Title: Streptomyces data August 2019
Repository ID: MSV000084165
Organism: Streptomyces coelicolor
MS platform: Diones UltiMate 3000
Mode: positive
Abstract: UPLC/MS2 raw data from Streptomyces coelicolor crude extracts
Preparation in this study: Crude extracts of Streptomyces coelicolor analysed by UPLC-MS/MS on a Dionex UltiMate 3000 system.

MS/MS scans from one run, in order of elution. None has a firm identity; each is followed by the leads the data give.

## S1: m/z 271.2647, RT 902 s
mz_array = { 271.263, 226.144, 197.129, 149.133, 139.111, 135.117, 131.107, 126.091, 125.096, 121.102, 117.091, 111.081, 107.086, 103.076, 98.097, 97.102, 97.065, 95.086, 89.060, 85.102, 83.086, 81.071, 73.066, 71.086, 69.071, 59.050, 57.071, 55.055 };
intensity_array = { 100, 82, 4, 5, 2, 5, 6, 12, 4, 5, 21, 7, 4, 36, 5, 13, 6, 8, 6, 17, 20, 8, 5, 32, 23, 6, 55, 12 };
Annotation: Likely formula C17H34O2 ([M+H]+, ion C17H35O2+).
Assigned peaks: m/z 271.263 C17H35O2+ (precursor); m/z 149.133 C11H17+; m/z 135.117 C10H15+; m/z 131.107 C7H15O2+; m/z 125.096 C8H13O+; m/z 121.102 C9H13+; m/z 117.091 C6H13O2+; m/z 111.081 C7H11O+; m/z 107.086 C8H11+; m/z 103.076 C5H11O2+; m/z 97.102 C7H13+; m/z 97.065 C6H9O+; m/z 95.086 C7H11+; m/z 85.102 C6H13+; m/z 83.086 C6H11+; m/z 81.071 C6H9+; m/z 73.066 C4H9O+; m/z 71.086 C5H11+; m/z 69.071 C5H9+; m/z 59.050 C3H7O+; m/z 57.071 C4H9+; m/z 55.055 C4H7+
Candidates for C17H34O2 [M+H]+, with the chance of each: Methyl hexadecanoate, CCCCCCCCCCCCCCCC(=O)OC, p=0.10; something else, p=0.90

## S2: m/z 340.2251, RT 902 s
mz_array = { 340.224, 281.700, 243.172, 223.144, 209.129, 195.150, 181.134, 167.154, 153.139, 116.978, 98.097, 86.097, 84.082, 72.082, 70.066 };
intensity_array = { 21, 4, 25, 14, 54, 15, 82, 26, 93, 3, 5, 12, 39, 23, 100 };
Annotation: Likely formula C17H29N3O4 ([M+H]+, ion C17H30N3O4+).
Assigned peaks: m/z 340.224 C17H30N3O4+ (precursor); m/z 243.172 C12H23N2O3+; m/z 223.144 C12H19N2O2+; m/z 209.129 C11H17N2O2+; m/z 195.150 C11H19N2O+; m/z 181.134 C10H17N2O+; m/z 167.154 C10H19N2+; m/z 153.139 C9H17N2+; m/z 98.097 C6H12N+; m/z 86.097 C5H12N+; m/z 84.082 C5H10N+; m/z 72.082 C4H10N+; m/z 70.066 C4H8N+

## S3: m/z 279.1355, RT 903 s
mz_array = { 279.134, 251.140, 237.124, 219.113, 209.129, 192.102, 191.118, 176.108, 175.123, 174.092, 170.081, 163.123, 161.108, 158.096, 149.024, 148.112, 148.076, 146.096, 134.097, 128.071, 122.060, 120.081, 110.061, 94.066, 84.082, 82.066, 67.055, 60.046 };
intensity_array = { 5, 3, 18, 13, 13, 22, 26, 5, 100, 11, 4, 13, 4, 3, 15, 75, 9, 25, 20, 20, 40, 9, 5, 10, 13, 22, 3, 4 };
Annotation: Tentative composition C14H19N2O4+.
Assigned peaks: m/z 279.134 C14H19N2O4+ (precursor); m/z 237.124 C12H17N2O3+; m/z 219.113 C12H15N2O2+; m/z 209.129 C11H17N2O2+; m/z 192.102 C11H14NO2+; m/z 191.118 C11H15N2O+; m/z 176.108 C11H14NO+; m/z 175.123 C11H15N2+; m/z 174.092 C11H12NO+; m/z 163.123 C10H15N2+; m/z 149.024 C8H5O3+; m/z 148.112 C10H14N+; m/z 148.076 C9H10NO+; m/z 146.096 C10H12N+; m/z 134.097 C9H12N+; m/z 128.071 C6H10NO2+; m/z 122.060 C7H8NO+; m/z 120.081 C8H10N+; m/z 110.061 C6H8NO+; m/z 94.066 C6H8N+; m/z 84.082 C5H10N+; m/z 82.066 C5H8N+

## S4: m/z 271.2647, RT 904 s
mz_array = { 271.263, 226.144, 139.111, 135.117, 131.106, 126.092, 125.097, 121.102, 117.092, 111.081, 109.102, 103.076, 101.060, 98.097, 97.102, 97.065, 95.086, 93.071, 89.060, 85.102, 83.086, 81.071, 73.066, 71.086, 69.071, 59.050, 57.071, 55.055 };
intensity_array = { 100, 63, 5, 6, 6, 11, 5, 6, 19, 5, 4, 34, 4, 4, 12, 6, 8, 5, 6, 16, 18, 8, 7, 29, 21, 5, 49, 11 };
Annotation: Likely formula C17H34O2 ([M+H]+, ion C17H35O2+). Class: Fatty Acyls.
Assigned peaks: m/z 271.263 C17H35O2+ (precursor); m/z 139.111 C9H15O+; m/z 135.117 C10H15+; m/z 131.106 C7H15O2+; m/z 125.097 C8H13O+; m/z 121.102 C9H13+; m/z 117.092 C6H13O2+; m/z 111.081 C7H11O+; m/z 109.102 C8H13+; m/z 103.076 C5H11O2+; m/z 101.060 C5H9O2+; m/z 97.102 C7H13+; m/z 97.065 C6H9O+; m/z 95.086 C7H11+; m/z 93.071 C7H9+; m/z 85.102 C6H13+; m/z 83.086 C6H11+; m/z 81.071 C6H9+; m/z 73.066 C4H9O+; m/z 71.086 C5H11+; m/z 69.071 C5H9+; m/z 59.050 C3H7O+; m/z 57.071 C4H9+; m/z 55.055 C4H7+
Candidates for C17H34O2 [M+H]+, with the chance of each: Methyl hexadecanoate, CCCCCCCCCCCCCCCC(=O)OC, p=0.10; something else, p=0.90

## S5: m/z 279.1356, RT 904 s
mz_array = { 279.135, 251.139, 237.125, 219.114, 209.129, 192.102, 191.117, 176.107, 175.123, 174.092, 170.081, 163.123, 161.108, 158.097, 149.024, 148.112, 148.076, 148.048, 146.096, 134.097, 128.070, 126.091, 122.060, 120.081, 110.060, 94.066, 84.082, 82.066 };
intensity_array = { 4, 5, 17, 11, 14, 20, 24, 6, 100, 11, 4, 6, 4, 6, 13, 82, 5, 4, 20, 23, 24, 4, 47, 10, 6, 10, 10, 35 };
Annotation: Tentative composition C14H19N2O4+.
Assigned peaks: m/z 279.135 C14H19N2O4+ (precursor); m/z 251.139 C13H19N2O3+; m/z 237.125 C12H17N2O3+; m/z 219.114 C12H15N2O2+; m/z 209.129 C11H17N2O2+; m/z 192.102 C11H14NO2+; m/z 191.117 C11H15N2O+; m/z 176.107 C11H14NO+; m/z 175.123 C11H15N2+; m/z 174.092 C11H12NO+; m/z 170.081 C8H12NO3+; m/z 163.123 C10H15N2+; m/z 158.097 C11H12N+; m/z 149.024 C8H5O3+; m/z 148.112 C10H14N+; m/z 148.076 C9H10NO+; m/z 146.096 C10H12N+; m/z 134.097 C9H12N+; m/z 128.070 C6H10NO2+; m/z 122.060 C7H8NO+; m/z 120.081 C8H10N+; m/z 110.060 C6H8NO+; m/z 94.066 C6H8N+; m/z 84.082 C5H10N+; m/z 82.066 C5H8N+

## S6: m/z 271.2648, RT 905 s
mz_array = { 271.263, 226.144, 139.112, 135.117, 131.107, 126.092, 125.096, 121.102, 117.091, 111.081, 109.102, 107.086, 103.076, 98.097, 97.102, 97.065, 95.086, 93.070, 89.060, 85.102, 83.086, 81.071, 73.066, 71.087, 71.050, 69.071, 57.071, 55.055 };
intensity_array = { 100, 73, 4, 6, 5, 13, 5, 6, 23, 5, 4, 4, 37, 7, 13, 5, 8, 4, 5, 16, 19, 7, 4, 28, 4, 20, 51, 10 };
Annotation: Likely formula C17H34O2 ([M+H]+, ion C17H35O2+). Class: Fatty Acyls.
Assigned peaks: m/z 271.263 C17H35O2+ (precursor); m/z 139.112 C9H15O+; m/z 135.117 C10H15+; m/z 131.107 C7H15O2+; m/z 125.096 C8H13O+; m/z 121.102 C9H13+; m/z 117.091 C6H13O2+; m/z 111.081 C7H11O+; m/z 109.102 C8H13+; m/z 107.086 C8H11+; m/z 103.076 C5H11O2+; m/z 97.102 C7H13+; m/z 97.065 C6H9O+; m/z 95.086 C7H11+; m/z 93.070 C7H9+; m/z 85.102 C6H13+; m/z 83.086 C6H11+; m/z 81.071 C6H9+; m/z 73.066 C4H9O+; m/z 71.087 C5H11+; m/z 71.050 C4H7O+; m/z 69.071 C5H9+; m/z 57.071 C4H9+; m/z 55.055 C4H7+
Candidates for C17H34O2 [M+H]+, with the chance of each: Methyl hexadecanoate, CCCCCCCCCCCCCCCC(=O)OC, p=0.10; something else, p=0.90

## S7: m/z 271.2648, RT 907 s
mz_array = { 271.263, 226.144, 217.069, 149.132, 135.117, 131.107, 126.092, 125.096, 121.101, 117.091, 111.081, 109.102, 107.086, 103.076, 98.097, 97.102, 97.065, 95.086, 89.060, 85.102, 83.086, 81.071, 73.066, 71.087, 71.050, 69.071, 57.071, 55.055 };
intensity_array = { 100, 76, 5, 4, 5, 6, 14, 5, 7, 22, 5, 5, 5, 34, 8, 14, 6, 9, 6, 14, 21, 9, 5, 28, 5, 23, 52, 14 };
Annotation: Likely formula C17H34O2 ([M+H]+, ion C17H35O2+).
Assigned peaks: m/z 271.263 C17H35O2+ (precursor); m/z 149.132 C11H17+; m/z 135.117 C10H15+; m/z 131.107 C7H15O2+; m/z 125.096 C8H13O+; m/z 121.101 C9H13+; m/z 117.091 C6H13O2+; m/z 111.081 C7H11O+; m/z 109.102 C8H13+; m/z 107.086 C8H11+; m/z 103.076 C5H11O2+; m/z 97.102 C7H13+; m/z 97.065 C6H9O+; m/z 95.086 C7H11+; m/z 85.102 C6H13+; m/z 83.086 C6H11+; m/z 81.071 C6H9+; m/z 73.066 C4H9O+; m/z 71.087 C5H11+; m/z 71.050 C4H7O+; m/z 69.071 C5H9+; m/z 57.071 C4H9+; m/z 55.055 C4H7+
Candidates for C17H34O2 [M+H]+, with the chance of each: Methyl hexadecanoate, CCCCCCCCCCCCCCCC(=O)OC, p=0.10; something else, p=0.90

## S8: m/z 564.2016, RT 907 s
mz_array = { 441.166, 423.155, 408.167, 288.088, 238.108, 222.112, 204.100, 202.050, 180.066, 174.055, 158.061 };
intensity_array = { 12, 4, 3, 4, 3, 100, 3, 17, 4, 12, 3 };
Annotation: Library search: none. Ranked ion formulas (unconfirmed): C27H35NO10P+ (100% of fragment height).

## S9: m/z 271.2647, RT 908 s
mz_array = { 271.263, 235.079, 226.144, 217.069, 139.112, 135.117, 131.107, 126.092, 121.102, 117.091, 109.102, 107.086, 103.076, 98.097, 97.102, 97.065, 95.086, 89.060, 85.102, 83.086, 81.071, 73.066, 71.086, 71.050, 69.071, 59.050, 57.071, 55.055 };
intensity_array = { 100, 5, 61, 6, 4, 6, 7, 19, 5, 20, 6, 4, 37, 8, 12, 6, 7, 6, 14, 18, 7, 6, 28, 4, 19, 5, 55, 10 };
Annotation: Likely formula C17H34O2 ([M+H]+, ion C17H35O2+). Class: Fatty Acyls.
Assigned peaks: m/z 271.263 C17H35O2+ (precursor); m/z 139.112 C9H15O+; m/z 135.117 C10H15+; m/z 131.107 C7H15O2+; m/z 121.102 C9H13+; m/z 117.091 C6H13O2+; m/z 109.102 C8H13+; m/z 107.086 C8H11+; m/z 103.076 C5H11O2+; m/z 97.102 C7H13+; m/z 97.065 C6H9O+; m/z 95.086 C7H11+; m/z 85.102 C6H13+; m/z 83.086 C6H11+; m/z 81.071 C6H9+; m/z 73.066 C4H9O+; m/z 71.086 C5H11+; m/z 71.050 C4H7O+; m/z 69.071 C5H9+; m/z 59.050 C3H7O+; m/z 57.071 C4H9+; m/z 55.055 C4H7+
Candidates for C17H34O2 [M+H]+, with the chance of each: Methyl hexadecanoate, CCCCCCCCCCCCCCCC(=O)OC, p=0.10; something else, p=0.90

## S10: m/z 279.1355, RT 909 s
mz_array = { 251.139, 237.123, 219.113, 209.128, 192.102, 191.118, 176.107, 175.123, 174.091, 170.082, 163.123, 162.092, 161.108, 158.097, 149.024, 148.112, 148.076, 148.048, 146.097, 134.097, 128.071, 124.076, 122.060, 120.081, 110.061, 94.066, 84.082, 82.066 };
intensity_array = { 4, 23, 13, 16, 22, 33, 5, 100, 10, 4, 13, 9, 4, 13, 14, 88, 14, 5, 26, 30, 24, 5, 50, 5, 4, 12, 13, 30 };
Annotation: Tentative composition C14H19N2O4+.
Assigned peaks: m/z 251.139 C13H19N2O3+; m/z 237.123 C12H17N2O3+; m/z 219.113 C12H15N2O2+; m/z 209.128 C11H17N2O2+; m/z 192.102 C11H14NO2+; m/z 191.118 C11H15N2O+; m/z 176.107 C11H14NO+; m/z 175.123 C11H15N2+; m/z 174.091 C11H12NO+; m/z 163.123 C10H15N2+; m/z 162.092 C10H12NO+; m/z 161.108 C10H13N2+; m/z 158.097 C11H12N+; m/z 149.024 C8H5O3+; m/z 148.112 C10H14N+; m/z 148.076 C9H10NO+; m/z 146.097 C10H12N+; m/z 134.097 C9H12N+; m/z 128.071 C6H10NO2+; m/z 124.076 C7H10NO+; m/z 122.060 C7H8NO+; m/z 120.081 C8H10N+; m/z 110.061 C6H8NO+; m/z 94.066 C6H8N+; m/z 84.082 C5H10N+; m/z 82.066 C5H8N+

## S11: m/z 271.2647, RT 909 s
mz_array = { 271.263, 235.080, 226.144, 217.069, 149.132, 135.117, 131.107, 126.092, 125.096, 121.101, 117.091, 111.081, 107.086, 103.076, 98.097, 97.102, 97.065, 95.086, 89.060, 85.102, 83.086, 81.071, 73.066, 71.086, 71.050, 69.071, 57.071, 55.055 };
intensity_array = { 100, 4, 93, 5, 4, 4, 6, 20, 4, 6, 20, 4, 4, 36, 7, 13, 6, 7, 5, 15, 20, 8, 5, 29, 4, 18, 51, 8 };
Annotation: Likely formula C17H34O2 ([M+H]+, ion C17H35O2+). Class: Fatty Acyls.
Assigned peaks: m/z 271.263 C17H35O2+ (precursor); m/z 149.132 C11H17+; m/z 135.117 C10H15+; m/z 131.107 C7H15O2+; m/z 125.096 C8H13O+; m/z 121.101 C9H13+; m/z 117.091 C6H13O2+; m/z 111.081 C7H11O+; m/z 107.086 C8H11+; m/z 103.076 C5H11O2+; m/z 97.102 C7H13+; m/z 97.065 C6H9O+; m/z 95.086 C7H11+; m/z 85.102 C6H13+; m/z 83.086 C6H11+; m/z 81.071 C6H9+; m/z 73.066 C4H9O+; m/z 71.086 C5H11+; m/z 71.050 C4H7O+; m/z 69.071 C5H9+; m/z 57.071 C4H9+; m/z 55.055 C4H7+
Candidates for C17H34O2 [M+H]+, with the chance of each: Methyl hexadecanoate, CCCCCCCCCCCCCCCC(=O)OC, p=0.10; something else, p=0.90

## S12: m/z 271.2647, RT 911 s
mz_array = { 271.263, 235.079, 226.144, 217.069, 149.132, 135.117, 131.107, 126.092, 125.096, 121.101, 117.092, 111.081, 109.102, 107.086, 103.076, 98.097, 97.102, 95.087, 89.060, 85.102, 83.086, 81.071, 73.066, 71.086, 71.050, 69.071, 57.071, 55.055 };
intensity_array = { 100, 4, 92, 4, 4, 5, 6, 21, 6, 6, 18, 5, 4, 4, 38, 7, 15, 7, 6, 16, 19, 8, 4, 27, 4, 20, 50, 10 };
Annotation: Likely formula C17H34O2 ([M+H]+, ion C17H35O2+). Class: Fatty Acyls.
Assigned peaks: m/z 271.263 C17H35O2+ (precursor); m/z 135.117 C10H15+; m/z 131.107 C7H15O2+; m/z 125.096 C8H13O+; m/z 121.101 C9H13+; m/z 117.092 C6H13O2+; m/z 111.081 C7H11O+; m/z 109.102 C8H13+; m/z 107.086 C8H11+; m/z 103.076 C5H11O2+; m/z 97.102 C7H13+; m/z 95.087 C7H11+; m/z 85.102 C6H13+; m/z 83.086 C6H11+; m/z 81.071 C6H9+; m/z 73.066 C4H9O+; m/z 71.086 C5H11+; m/z 71.050 C4H7O+; m/z 69.071 C5H9+; m/z 57.071 C4H9+; m/z 55.055 C4H7+
Candidates for C17H34O2 [M+H]+, with the chance of each: Methyl hexadecanoate, CCCCCCCCCCCCCCCC(=O)OC, p=0.10; something else, p=0.90

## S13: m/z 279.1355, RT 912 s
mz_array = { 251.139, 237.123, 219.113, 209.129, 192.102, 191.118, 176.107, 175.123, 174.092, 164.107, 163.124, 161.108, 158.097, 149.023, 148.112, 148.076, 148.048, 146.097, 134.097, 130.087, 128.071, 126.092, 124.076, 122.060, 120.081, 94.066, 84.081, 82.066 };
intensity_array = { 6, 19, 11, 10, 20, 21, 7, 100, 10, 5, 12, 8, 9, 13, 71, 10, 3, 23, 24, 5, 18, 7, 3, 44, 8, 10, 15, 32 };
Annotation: Tentative composition C14H19N2O4+.
Assigned peaks: m/z 251.139 C13H19N2O3+; m/z 237.123 C12H17N2O3+; m/z 219.113 C12H15N2O2+; m/z 209.129 C11H17N2O2+; m/z 192.102 C11H14NO2+; m/z 191.118 C11H15N2O+; m/z 176.107 C11H14NO+; m/z 175.123 C11H15N2+; m/z 174.092 C11H12NO+; m/z 164.107 C10H14NO+; m/z 163.124 C10H15N2+; m/z 161.108 C10H13N2+; m/z 158.097 C11H12N+; m/z 149.023 C8H5O3+; m/z 148.112 C10H14N+; m/z 148.076 C9H10NO+; m/z 146.097 C10H12N+; m/z 134.097 C9H12N+; m/z 130.087 C6H12NO2+; m/z 128.071 C6H10NO2+; m/z 126.092 C7H12NO+; m/z 122.060 C7H8NO+; m/z 120.081 C8H10N+; m/z 94.066 C6H8N+; m/z 84.081 C5H10N+; m/z 82.066 C5H8N+

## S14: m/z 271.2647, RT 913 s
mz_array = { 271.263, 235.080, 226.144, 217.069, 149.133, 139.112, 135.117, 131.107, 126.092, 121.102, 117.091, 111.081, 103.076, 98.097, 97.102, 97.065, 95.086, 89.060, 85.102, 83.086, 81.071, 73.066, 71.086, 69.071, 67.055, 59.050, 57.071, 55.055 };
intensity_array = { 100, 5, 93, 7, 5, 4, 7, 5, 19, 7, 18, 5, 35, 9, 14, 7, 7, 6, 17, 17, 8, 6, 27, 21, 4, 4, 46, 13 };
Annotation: Likely formula C17H34O2 ([M+H]+, ion C17H35O2+). Class: Fatty Acyls.
Assigned peaks: m/z 271.263 C17H35O2+ (precursor); m/z 149.133 C11H17+; m/z 139.112 C9H15O+; m/z 135.117 C10H15+; m/z 131.107 C7H15O2+; m/z 121.102 C9H13+; m/z 117.091 C6H13O2+; m/z 111.081 C7H11O+; m/z 103.076 C5H11O2+; m/z 97.102 C7H13+; m/z 97.065 C6H9O+; m/z 95.086 C7H11+; m/z 85.102 C6H13+; m/z 83.086 C6H11+; m/z 81.071 C6H9+; m/z 73.066 C4H9O+; m/z 71.086 C5H11+; m/z 69.071 C5H9+; m/z 67.055 C5H7+; m/z 59.050 C3H7O+; m/z 57.071 C4H9+; m/z 55.055 C4H7+
Candidates for C17H34O2 [M+H]+, with the chance of each: Methyl hexadecanoate, CCCCCCCCCCCCCCCC(=O)OC, p=0.10; something else, p=0.90

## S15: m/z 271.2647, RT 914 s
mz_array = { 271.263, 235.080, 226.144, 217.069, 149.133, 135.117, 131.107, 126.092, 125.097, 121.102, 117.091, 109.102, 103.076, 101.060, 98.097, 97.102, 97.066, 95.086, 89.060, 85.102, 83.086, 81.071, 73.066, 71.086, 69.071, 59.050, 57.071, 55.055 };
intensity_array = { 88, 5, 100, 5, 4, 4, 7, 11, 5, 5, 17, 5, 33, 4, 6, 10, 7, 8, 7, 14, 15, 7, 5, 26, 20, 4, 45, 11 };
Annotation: Likely formula C17H34O2 ([M+H]+, ion C17H35O2+).
Assigned peaks: m/z 271.263 C17H35O2+ (precursor); m/z 149.133 C11H17+; m/z 135.117 C10H15+; m/z 131.107 C7H15O2+; m/z 125.097 C8H13O+; m/z 121.102 C9H13+; m/z 117.091 C6H13O2+; m/z 109.102 C8H13+; m/z 103.076 C5H11O2+; m/z 97.102 C7H13+; m/z 97.066 C6H9O+; m/z 95.086 C7H11+; m/z 85.102 C6H13+; m/z 83.086 C6H11+; m/z 81.071 C6H9+; m/z 73.066 C4H9O+; m/z 71.086 C5H11+; m/z 69.071 C5H9+; m/z 59.050 C3H7O+; m/z 57.071 C4H9+; m/z 55.055 C4H7+
Candidates for C17H34O2 [M+H]+, with the chance of each: Methyl hexadecanoate, CCCCCCCCCCCCCCCC(=O)OC, p=0.10; something else, p=0.90
